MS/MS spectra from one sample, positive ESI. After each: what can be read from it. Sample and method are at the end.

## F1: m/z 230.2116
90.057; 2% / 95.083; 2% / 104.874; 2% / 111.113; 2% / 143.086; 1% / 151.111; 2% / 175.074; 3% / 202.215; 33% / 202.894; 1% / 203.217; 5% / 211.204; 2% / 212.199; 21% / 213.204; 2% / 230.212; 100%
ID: Best ion formula, uncertain: C13H28NO2+. This scan alone may not settle the call. Observed at 213 s.

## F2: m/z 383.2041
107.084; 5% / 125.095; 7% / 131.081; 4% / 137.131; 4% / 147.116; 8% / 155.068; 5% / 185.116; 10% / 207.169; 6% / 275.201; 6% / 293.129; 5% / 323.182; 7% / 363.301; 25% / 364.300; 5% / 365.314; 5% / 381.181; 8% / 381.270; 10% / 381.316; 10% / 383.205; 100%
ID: Best ion formula, uncertain: C16H27N6O5+. This spectrum alone may not be enough to confirm it. Observed at 213 s.

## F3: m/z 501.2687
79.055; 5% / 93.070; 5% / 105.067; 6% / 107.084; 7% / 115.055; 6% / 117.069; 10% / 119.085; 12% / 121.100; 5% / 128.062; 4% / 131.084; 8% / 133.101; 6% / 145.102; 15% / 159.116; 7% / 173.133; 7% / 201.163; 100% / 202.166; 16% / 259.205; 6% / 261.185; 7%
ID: Likely formula C25H40O10 ([M+H]+, ion C25H41O10+). Observed at 215 s.
Peak assignments: m/z 261.185 C17H25O2+ | m/z 259.205 C18H27O+ | m/z 201.163 C15H21+ | m/z 159.116 C12H15+ | m/z 133.101 C10H13+ | m/z 119.085 C9H11+ | m/z 117.069 C9H9+ | m/z 115.055 C9H7+ | m/z 107.084 C8H11+ | m/z 93.070 C7H9+ | m/z 79.055 C6H7+

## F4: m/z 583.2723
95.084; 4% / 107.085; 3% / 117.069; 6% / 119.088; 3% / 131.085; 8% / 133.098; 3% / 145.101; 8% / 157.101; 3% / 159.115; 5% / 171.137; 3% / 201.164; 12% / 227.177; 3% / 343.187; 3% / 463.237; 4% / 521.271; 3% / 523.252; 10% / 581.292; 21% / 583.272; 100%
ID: Mass differences fit C2H4O2 to 523.252. Low-mass fragments fit 157.101 C12H13+, 145.101 C11H13+, 131.085 C10H11+, 117.069 C9H9+, 107.085 C8H11+. Formula: undetermined. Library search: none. Observed at 217 s.

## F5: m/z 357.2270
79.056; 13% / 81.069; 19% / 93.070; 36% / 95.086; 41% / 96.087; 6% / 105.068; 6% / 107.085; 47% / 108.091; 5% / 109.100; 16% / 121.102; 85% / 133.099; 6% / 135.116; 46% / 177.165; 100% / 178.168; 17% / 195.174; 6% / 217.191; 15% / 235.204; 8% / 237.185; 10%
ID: Likely formula C19H32O6 ([M+H]+, ion C19H33O6+). Observed at 228 s.
Peak assignments: m/z 237.185 C15H25O2+ (loss of C4H8O4) | m/z 235.204 C16H27O+ (loss of C3H6O5) | m/z 195.174 C13H23O+ (loss of C6H10O5) | m/z 135.116 C10H15+ | m/z 121.102 C9H13+ | m/z 109.100 C8H13+ | m/z 107.085 C8H11+ | m/z 95.086 C7H11+ | m/z 93.070 C7H9+ | m/z 81.069 C6H9+

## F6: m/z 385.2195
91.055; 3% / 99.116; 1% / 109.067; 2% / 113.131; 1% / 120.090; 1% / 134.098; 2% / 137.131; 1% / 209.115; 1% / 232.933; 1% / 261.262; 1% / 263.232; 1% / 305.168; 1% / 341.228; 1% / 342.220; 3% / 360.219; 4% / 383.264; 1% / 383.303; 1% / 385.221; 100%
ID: Mass differences fit CO2 to 341.228. Low-mass fragments fit 91.055 C7H7+. Formula: undetermined. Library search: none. Observed at 230 s.

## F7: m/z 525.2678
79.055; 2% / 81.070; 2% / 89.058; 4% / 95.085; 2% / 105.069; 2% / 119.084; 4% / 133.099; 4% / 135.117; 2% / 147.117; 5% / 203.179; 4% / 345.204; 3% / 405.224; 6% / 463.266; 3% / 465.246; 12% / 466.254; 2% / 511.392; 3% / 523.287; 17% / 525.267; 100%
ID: Mass differences fit C2H4O2 to 465.246, C6H12O6 to 345.204. Low-mass fragments fit 147.117 C11H15+, 135.117 C10H15+, 105.069 C8H9+, 95.085 C7H11+, 81.070 C6H9+, 79.055 C6H7+. Formula: undetermined. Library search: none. Observed at 231 s.

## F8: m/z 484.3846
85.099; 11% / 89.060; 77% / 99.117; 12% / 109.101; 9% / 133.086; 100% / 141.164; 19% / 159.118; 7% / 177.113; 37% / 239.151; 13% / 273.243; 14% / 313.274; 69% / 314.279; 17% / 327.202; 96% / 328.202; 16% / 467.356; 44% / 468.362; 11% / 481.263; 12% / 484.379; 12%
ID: Likely formula C24H50O8 ([M+NH4]+, ion C24H54NO8+). Observed at 232 s.
Peak assignments: m/z 484.379 C24H54NO8+ precursor | m/z 467.356 C24H51O8+ (loss of NH3) | m/z 327.202 C14H31O8+ (loss of C10H23N) | m/z 239.151 C13H21NO3+• | m/z 141.164 C10H21+ | m/z 133.086 C6H13O3+ | m/z 109.101 C8H13+ | m/z 99.117 C7H15+ | m/z 89.060 C4H9O2+
Structure candidates for C24H50O8 [M+NH4]+, most likely first: CCCCCCCCCCOCCOCCOCCOCCOCCOCCOCCO: 0.41 | CCCCCC(CCCC)OCCOCCOCCOCCOCCOCCOCCO: 0.04 | CCCCCCCCCCC(O)COCCOCCOCCOCCOCCOCCO: 0.03 | none of these: 0.52

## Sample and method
Source: Homo sapiens
Instrument: maXis
Study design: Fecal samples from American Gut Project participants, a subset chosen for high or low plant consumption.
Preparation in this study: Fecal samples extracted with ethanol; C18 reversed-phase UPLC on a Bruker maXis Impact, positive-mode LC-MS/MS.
Extract: ethanol
Material: feces
Method: C18 RP-UPLC, Bruker maXis Impact, positive mode
Project: AGP high/low plant consumption subset
